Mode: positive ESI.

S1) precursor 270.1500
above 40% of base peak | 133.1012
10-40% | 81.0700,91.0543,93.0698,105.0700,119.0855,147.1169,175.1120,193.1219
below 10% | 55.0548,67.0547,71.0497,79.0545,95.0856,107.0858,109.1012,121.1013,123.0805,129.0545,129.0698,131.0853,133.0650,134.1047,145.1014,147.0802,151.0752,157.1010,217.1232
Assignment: Ion formula probably C17H20NO2+. Another ion of the same compound would help confirm this. Elutes at 3.9 min.
Annotated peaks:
  67.0547 = C5H7+
  79.0545 = C6H7+ (C11H13NO2 lost)
  81.0700 = C6H9+ (C11H11NO2 lost)
  91.0543 = C7H7+ (C10H13NO2 lost)
  93.0698 = C7H9+ (C10H11NO2 lost)
  95.0856 = C7H11+ (C10H9NO2 lost)
  105.0700 = C8H9+ (C9H11NO2 lost)
  107.0858 = C8H11+ (C9H9NO2 lost)
  109.1012 = C8H13+ (C9H7NO2 lost)
  119.0855 = C9H11+ (C8H9NO2 lost)
  121.1013 = C9H13+ (C8H7NO2 lost)
  123.0805 = C8H11O+ (C9H9NO lost)
  129.0698 = C10H9+ (C7H11NO2 lost)
  131.0853 = C10H11+ (C7H9NO2 lost)
  133.0650 = C9H9O+ (C8H11NO lost)
  133.1012 = C10H13+ (C7H7NO2 lost)
  145.1014 = C11H13+ (C6H7NO2 lost)
  147.1169 = C11H15+ (C6H5NO2 lost)
  151.0752 = C9H11O2+ (C8H9N lost)
  157.1010 = C12H13+ (C5H7NO2 lost)
  175.1120 = C12H15O+ (C5H5NO lost)
  193.1219 = C12H17O2+ (C5H3N lost)

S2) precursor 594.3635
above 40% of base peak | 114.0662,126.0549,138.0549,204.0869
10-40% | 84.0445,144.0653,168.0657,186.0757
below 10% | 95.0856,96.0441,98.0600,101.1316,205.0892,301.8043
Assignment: Tentatively CC(=O)NC1C(OC2C=C3CC(O)CCC3(C)C3CCC4(C)C(C(C)CCC(=O)O)CCC4C23)OC(CO)C(O)C1O or a related isomer (C32H51NO9, [M+H]+). Class: Steroids and steroid derivatives. Elutes at 4.0 min.
Annotated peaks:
  84.0445 = C4H6NO+
  95.0856 = C7H11+
  126.0549 = C6H8NO2+
  138.0549 = C7H8NO2+
  144.0653 = C6H10NO3+
  168.0657 = C8H10NO3+
  186.0757 = C8H12NO4+
  204.0869 = C8H14NO5+
Candidates, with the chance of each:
  CC(=O)NC1C(OC2C=C3CC(O)CCC3(C)C3CCC4(C)C(C(C)CCC(=O)O)CCC4C23)OC(CO)C(O)C1O as [M+H]+ 0.34
  CC(=O)NC1C(OC2CCC3(C)C(C2)C(O)C(O)C2C4CCC(C(C)CCC(=O)O)C4(C)CCC23)OC(CO)C(O)C1O as [M+H-H2O]+ 0.08
  none of these 0.58

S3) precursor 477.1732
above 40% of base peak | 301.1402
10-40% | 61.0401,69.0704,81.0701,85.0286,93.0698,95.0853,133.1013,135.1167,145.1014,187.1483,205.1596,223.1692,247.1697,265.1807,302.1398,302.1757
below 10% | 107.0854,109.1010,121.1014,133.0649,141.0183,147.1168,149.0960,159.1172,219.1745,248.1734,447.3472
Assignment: Ion C22H30NaO10+, likely [M+Na]+ of C22H30O10; structure open. Elutes at 3.9 min.
Annotated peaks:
  69.0704 = C5H9+
  81.0701 = C6H9+
  85.0286 = C4H5O2+
  93.0698 = C7H9+
  95.0853 = C7H11+
  107.0854 = C8H11+
  109.1010 = C8H13+
  121.1014 = C9H13+
  133.0649 = C9H9O+
  133.1013 = C10H13+
  135.1167 = C10H15+
  141.0183 = C6H5O4+
  145.1014 = C11H13+
  147.1168 = C11H15+
  149.0960 = C10H13O+
  159.1172 = C12H15+
  187.1483 = C14H19+
  205.1596 = C14H21O+
  219.1745 = C15H23O+
  223.1692 = C14H23O2+
  247.1697 = C16H23O2+
  265.1807 = C16H25O3+
  301.1402 = C16H22NaO4+ (C6H8O6 lost)

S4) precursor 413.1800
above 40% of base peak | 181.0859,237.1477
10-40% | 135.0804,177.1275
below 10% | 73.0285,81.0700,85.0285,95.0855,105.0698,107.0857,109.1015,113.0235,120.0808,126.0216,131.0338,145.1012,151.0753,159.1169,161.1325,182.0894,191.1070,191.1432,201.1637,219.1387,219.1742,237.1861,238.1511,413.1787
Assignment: Losses from the precursor: C6H8O6 to 237.1477. Tentative formulas, best first: C20H29O9+ (score 0.83, explains 88%). The first would be C20H28O9 as [M+H]+. If C20H29O9+: fragments: 237.1477 C14H21O3+, 219.1742 C15H23O+, 201.1637 C15H21+, 191.1432 C13H19O+, 181.0859 C10H13O3+, 177.1275 C12H17O+, 159.1169 C12H15+, 151.0753 C9H11O2+, 145.1012 C11H13+, 135.0804 C9H11O+, 95.0855 C7H11+, 85.0285 C4H5O2+. Elutes at 4.0 min.

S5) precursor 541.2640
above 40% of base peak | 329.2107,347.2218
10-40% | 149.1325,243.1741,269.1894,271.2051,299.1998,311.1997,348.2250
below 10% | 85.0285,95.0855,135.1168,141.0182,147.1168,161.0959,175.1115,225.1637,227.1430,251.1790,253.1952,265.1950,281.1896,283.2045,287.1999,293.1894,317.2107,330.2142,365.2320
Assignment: Tentatively CC12CCC(OC3OC(C(=O)O)C(O)C(O)C3O)CC1CCC1C2C(=O)CC2(C)C1CCC2(O)C(=O)CO or a related isomer (C27H40O11, [M+H]+). Class: Steroids and steroid derivatives. Elutes at 3.8 min.
Annotated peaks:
  85.0285 = C4H5O2+
  95.0855 = C7H11+
  135.1168 = C10H15+
  141.0182 = C6H5O4+
  147.1168 = C11H15+
  149.1325 = C11H17+
  161.0959 = C11H13O+
  175.1115 = C12H15O+
  225.1637 = C17H21+
  227.1430 = C16H19O+
  243.1741 = C17H23O+
  251.1790 = C19H23+
  253.1952 = C19H25+
  265.1950 = C20H25+
  269.1894 = C19H25O+
  271.2051 = C19H27O+
  281.1896 = C20H25O+
  283.2045 = C20H27O+
  287.1999 = C19H27O2+
  293.1894 = C21H25O+
  299.1998 = C20H27O2+
  311.1997 = C21H27O2+
  317.2107 = C20H29O3+
  329.2107 = C21H29O3+
  347.2218 = C21H31O4+ (C6H10O7 lost)
  365.2320 = C21H33O5+ (C6H8O6 lost)
Candidates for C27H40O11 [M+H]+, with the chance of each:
  CC12CCC(OC3OC(C(=O)O)C(O)C(O)C3O)CC1CCC1C2C(=O)CC2(C)C1CCC2(O)C(=O)CO 0.33
  CC12CCC(O)CC1CCC1C2C(=O)CC2(C)C1CCC2(O)C(=O)COC1OC(C(=O)O)C(O)C(O)C1O 0.23
  none of these 0.44

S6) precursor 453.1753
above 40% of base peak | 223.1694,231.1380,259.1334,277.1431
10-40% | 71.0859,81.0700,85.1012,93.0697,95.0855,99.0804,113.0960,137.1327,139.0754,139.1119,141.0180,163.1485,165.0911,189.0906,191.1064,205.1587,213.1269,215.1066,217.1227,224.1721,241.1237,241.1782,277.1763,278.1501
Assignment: Ion C22H29O10+, likely [M+H]+ of C22H28O10; structure open. Elutes at 3.9 min.
Annotated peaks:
  71.0859 = C5H11+
  81.0700 = C6H9+
  85.1012 = C6H13+
  93.0697 = C7H9+
  95.0855 = C7H11+
  99.0804 = C6H11O+
  113.0960 = C7H13O+
  137.1327 = C10H17+
  139.0754 = C8H11O2+
  139.1119 = C9H15O+
  141.0180 = C6H5O4+
  163.1485 = C12H19+
  165.0911 = C10H13O2+
  189.0906 = C12H13O2+
  191.1064 = C12H15O2+
  205.1587 = C14H21O+
  213.1269 = C15H17O+
  215.1066 = C14H15O2+
  217.1227 = C14H17O2+
  223.1694 = C14H23O2+
  231.1380 = C15H19O2+
  259.1334 = C16H19O3+ (C6H10O7 lost)
  277.1431 = C16H21O4+ (C6H8O6 lost)
  278.1501 = C16H22O4+•

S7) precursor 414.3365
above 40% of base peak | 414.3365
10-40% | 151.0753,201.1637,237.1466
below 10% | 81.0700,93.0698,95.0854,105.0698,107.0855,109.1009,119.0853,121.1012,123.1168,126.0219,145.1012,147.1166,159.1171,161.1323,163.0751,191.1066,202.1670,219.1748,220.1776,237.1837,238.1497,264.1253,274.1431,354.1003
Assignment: Ion formula probably C27H44NO2+. May be an in-source fragment. Elutes at 4.0 min.
Annotated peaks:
  81.0700 = C6H9+
  93.0698 = C7H9+
  95.0854 = C7H11+
  105.0698 = C8H9+
  107.0855 = C8H11+
  109.1009 = C8H13+
  119.0853 = C9H11+
  121.1012 = C9H13+
  123.1168 = C9H15+
  145.1012 = C11H13+
  147.1166 = C11H15+
  151.0753 = C9H11O2+
  159.1171 = C12H15+
  161.1323 = C12H17+
  163.0751 = C10H11O2+
  191.1066 = C12H15O2+
  201.1637 = C15H21+
  219.1748 = C15H23O+ (C12H21NO lost)
  414.3365 = C27H44NO2+ precursor

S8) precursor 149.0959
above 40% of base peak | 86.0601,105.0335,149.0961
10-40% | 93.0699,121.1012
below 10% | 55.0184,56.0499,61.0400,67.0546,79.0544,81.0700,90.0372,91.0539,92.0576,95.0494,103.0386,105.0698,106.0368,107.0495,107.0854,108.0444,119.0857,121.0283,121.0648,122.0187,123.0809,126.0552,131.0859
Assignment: Ion formula C10H13O+; adduct and structure open. Elutes at 3.9 min.
Annotated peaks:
  55.0184 = C3H3O+ (C7H10 lost)
  79.0544 = C6H7+ (C4H6O lost)
  81.0700 = C6H9+ (C4H4O lost)
  91.0539 = C7H7+ (C3H6O lost)
  93.0699 = C7H9+ (C3H4O lost)
  95.0494 = C6H7O+ (C4H6 lost)
  105.0335 = C7H5O+ (C3H8 lost)
  105.0698 = C8H9+ (C2H4O lost)
  107.0854 = C8H11+ (C2H2O lost)
  121.0648 = C8H9O+ (C2H4 lost)
  121.1012 = C9H13+ (CO lost)
  131.0859 = C10H11+ (H2O lost)
  149.0961 = C10H13O+ precursor

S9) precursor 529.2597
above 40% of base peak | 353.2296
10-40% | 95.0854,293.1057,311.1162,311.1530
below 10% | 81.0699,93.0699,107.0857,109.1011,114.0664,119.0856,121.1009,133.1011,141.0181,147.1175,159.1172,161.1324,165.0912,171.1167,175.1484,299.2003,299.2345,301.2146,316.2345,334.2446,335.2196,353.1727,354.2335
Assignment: Ion formula probably C24H42NaO11+. Another ion of the same compound would help confirm this. Elutes at 4.0 min.
Annotated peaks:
  81.0699 = C6H9+
  93.0699 = C7H9+
  95.0854 = C7H11+
  119.0856 = C9H11+
  121.1009 = C9H13+
  133.1011 = C10H13+
  141.0181 = C6H5O4+
  147.1175 = C11H15+
  159.1172 = C12H15+
  161.1324 = C12H17+
  335.2196 = C18H32NaO4+ (C6H10O7 lost)
  353.2296 = C18H34NaO5+ (C6H8O6 lost)

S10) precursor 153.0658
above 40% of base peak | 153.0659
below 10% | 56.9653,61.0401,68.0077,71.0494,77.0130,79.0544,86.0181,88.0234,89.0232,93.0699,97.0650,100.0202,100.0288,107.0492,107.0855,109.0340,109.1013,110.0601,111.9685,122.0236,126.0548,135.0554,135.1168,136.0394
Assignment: Likely N1-Methyl-2-pyridone-5-carboxamide, Cn1cc(C(N)=O)ccc1=O (C7H8N2O2, [M+H]+). Elutes at 3.9 min.

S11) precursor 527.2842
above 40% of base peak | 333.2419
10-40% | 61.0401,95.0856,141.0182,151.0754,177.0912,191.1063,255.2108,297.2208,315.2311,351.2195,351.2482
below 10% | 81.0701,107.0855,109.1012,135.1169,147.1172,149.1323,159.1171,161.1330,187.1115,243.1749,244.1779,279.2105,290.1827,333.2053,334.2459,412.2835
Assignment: Ion C27H43O10+, likely [M+H]+ of C27H42O10; structure open. Class: Steroids and steroid derivatives. Elutes at 3.8 min.
Annotated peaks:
  81.0701 = C6H9+
  95.0856 = C7H11+
  107.0855 = C8H11+
  109.1012 = C8H13+
  135.1169 = C10H15+
  141.0182 = C6H5O4+
  147.1172 = C11H15+
  149.1323 = C11H17+
  151.0754 = C9H11O2+
  159.1171 = C12H15+
  161.1330 = C12H17+
  177.0912 = C11H13O2+
  187.1115 = C13H15O+
  191.1063 = C12H15O2+
  243.1749 = C17H23O+
  255.2108 = C19H27+
  279.2105 = C21H27+
  297.2208 = C21H29O+
  315.2311 = C21H31O2+
  333.2053 = C20H29O4+ (C7H14O6 lost)
  333.2419 = C21H33O3+ (C6H10O7 lost)
Candidates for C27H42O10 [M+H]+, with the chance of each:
  CC12CC(=O)C3C(CCC4CC(OC5OC(C(=O)O)C(O)C(O)C5O)CCC43C)C1CCC2C(O)CO 0.08
  CC12CCC(O)CC1CCC1C2CCC2(C)C1CCC2(O)C(=O)COC1OC(C(=O)O)C(O)C(O)C1O 0.04
  none of these 0.88

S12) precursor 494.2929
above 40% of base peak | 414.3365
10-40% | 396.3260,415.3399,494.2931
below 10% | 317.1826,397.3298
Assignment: Ion C27H44NO5S+, likely [M+H]+ of C27H43NO5S; structure open. Elutes at 4.0 min.
Annotated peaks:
  396.3260 = C27H42NO+ (H2O4S lost)
  414.3365 = C27H44NO2+ (SO3 lost)
  494.2931 = C27H44NO5S+ precursor

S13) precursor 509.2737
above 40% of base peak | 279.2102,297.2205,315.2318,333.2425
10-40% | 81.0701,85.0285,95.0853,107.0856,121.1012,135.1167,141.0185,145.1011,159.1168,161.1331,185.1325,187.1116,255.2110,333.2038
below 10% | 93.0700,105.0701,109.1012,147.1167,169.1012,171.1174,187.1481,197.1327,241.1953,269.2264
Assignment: Ion formula probably C27H41O9+. Elutes at 4.0 min.
Annotated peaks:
  81.0701 = C6H9+
  85.0285 = C4H5O2+
  93.0700 = C7H9+
  95.0853 = C7H11+
  105.0701 = C8H9+
  107.0856 = C8H11+
  109.1012 = C8H13+
  121.1012 = C9H13+
  135.1167 = C10H15+
  141.0185 = C6H5O4+
  145.1011 = C11H13+
  147.1167 = C11H15+
  159.1168 = C12H15+
  161.1331 = C12H17+
  169.1012 = C13H13+
  171.1174 = C13H15+
  185.1325 = C14H17+
  187.1116 = C13H15O+
  187.1481 = C14H19+
  197.1327 = C15H17+
  241.1953 = C18H25+
  255.2110 = C19H27+
  269.2264 = C20H29+
  279.2102 = C21H27+
  297.2205 = C21H29O+
  315.2318 = C21H31O2+ (C6H10O7 lost)
  333.2425 = C21H33O3+ (C6H8O6 lost)

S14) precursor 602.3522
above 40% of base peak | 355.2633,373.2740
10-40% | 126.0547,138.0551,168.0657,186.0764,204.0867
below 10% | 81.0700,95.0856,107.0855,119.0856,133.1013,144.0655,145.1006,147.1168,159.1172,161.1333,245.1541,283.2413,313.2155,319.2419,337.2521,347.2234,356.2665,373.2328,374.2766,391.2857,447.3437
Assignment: Ion formula C30H52NO11+; adduct and structure open. Class: Steroids and steroid derivatives. Elutes at 3.9 min.
Annotated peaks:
  81.0700 = C6H9+
  133.1013 = C10H13+
  159.1172 = C12H15+
  168.0657 = C8H10NO3+
  186.0764 = C8H12NO4+
  204.0867 = C8H14NO5+
  373.2740 = C24H37O3+

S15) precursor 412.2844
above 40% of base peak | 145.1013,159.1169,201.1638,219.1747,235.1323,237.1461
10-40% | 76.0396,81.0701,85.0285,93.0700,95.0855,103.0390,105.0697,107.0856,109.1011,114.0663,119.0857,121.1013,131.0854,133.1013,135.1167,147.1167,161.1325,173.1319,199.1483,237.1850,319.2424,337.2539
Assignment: Ion C26H38NO3+, likely [M+H-2H2O]+ of C26H41NO5; structure open. Elutes at 3.9 min.
Annotated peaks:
  76.0396 = C2H6NO2+
  81.0701 = C6H9+
  85.0285 = C4H5O2+
  93.0700 = C7H9+
  95.0855 = C7H11+
  103.0390 = C4H7O3+
  105.0697 = C8H9+
  107.0856 = C8H11+
  109.1011 = C8H13+
  119.0857 = C9H11+
  121.1013 = C9H13+
  131.0854 = C10H11+
  133.1013 = C10H13+
  135.1167 = C10H15+
  145.1013 = C11H13+
  147.1167 = C11H15+
  159.1169 = C12H15+
  161.1325 = C12H17+
  173.1319 = C13H17+
  199.1483 = C15H19+
  201.1638 = C15H21+
  219.1747 = C15H23O+ (C11H15NO2 lost)
  235.1323 = C14H19O3+ (C12H19N lost)
  237.1850 = C15H25O2+ (C11H13NO lost)
  319.2424 = C24H31+ (C2H7NO3 lost)
  337.2539 = C24H33O+ (C2H5NO2 lost)

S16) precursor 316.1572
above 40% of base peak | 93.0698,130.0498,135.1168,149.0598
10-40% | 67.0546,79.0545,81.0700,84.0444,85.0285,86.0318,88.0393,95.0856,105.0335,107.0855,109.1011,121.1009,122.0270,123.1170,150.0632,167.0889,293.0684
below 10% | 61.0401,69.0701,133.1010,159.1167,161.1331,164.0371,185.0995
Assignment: Ion formula probably C15H26NO4S+. This scan alone may not settle the call. Elutes at 3.9 min.
Annotated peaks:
  67.0546 = C5H7+
  69.0701 = C5H9+
  79.0545 = C6H7+
  81.0700 = C6H9+
  84.0444 = C4H6NO+
  85.0285 = C4H5O2+
  88.0393 = C3H6NO2+
  93.0698 = C7H9+
  95.0856 = C7H11+
  105.0335 = C7H5O+
  107.0855 = C8H11+
  109.1011 = C8H13+
  121.1009 = C9H13+ (C6H13NO4S lost)
  122.0270 = C3H8NO2S+ (C12H18O2 lost)
  123.1170 = C9H15+ (C6H11NO4S lost)
  130.0498 = C5H8NO3+ (C10H18OS lost)
  133.1010 = C10H13+ (C5H13NO4S lost)
  135.1168 = C10H15+ (C5H11NO4S lost)
  149.0598 = C9H9O2+ (C6H17NO2S lost)
  159.1167 = C12H15+ (C3H11NO4S lost)
  161.1331 = C12H17+ (C3H9NO4S lost)
  164.0371 = C5H10NO3S+ (C10H16O lost)
  167.0889 = C10H15S+ (C5H11NO4 lost)
  185.0995 = C10H17OS+ (C5H9NO3 lost)

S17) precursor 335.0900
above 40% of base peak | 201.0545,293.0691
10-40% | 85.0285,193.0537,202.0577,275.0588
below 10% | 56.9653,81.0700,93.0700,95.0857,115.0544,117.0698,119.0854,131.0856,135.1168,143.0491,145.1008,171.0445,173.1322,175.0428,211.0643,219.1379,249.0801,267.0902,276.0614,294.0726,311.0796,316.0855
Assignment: Reads as metal adduct ion. Elutes at 3.8 min.

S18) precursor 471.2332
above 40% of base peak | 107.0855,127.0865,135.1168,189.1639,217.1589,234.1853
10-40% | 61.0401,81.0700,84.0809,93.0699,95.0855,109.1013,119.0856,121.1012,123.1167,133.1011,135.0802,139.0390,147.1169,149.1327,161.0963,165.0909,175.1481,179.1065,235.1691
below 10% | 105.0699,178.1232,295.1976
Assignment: Tentative formulas, best first: C22H35N2O9+ (score 0.63, explains 100%). If C22H35N2O9+: assigned ions: 235.1691 C15H23O2+, 234.1853 C15H24NO+, 217.1589 C15H21O+, 189.1639 C14H21+, 179.1065 C11H15O2+, 178.1232 C11H16NO+, 175.1481 C13H19+, 165.0909 C10H13O2+, 161.0963 C11H13O+, 149.1327 C11H17+, 147.1169 C11H15+, 139.0390 C7H7O3+, 135.1168 C10H15+, 135.0802 C9H11O+, 133.1011 C10H13+, 127.0865 C6H11N2O+, 123.1167 C9H15+, 121.1012 C9H13+, 119.0856 C9H11+, 109.1013 C8H13+, 107.0855 C8H11+, 105.0699 C8H9+, 95.0855 C7H11+, 93.0699 C7H9+, 84.0809 C5H10N+, 81.0700 C6H9+. Elutes at 3.9 min.

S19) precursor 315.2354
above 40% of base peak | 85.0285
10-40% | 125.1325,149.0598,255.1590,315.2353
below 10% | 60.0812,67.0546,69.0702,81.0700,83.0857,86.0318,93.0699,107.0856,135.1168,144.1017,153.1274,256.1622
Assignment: Ion formula C17H32NO4+; adduct and structure open. The selected precursor is its M+1 isotope peak. Elutes at 4.0 min.

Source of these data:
Organism: Homo sapiens
Instrument: Q Exactive
Preparation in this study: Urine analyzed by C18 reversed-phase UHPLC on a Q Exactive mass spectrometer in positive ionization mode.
This injection: clinical group: healthy; method: C18 RP-UHPLC positive mode, Q Exactive; material: urine
Title: SEED Grants - - Urine
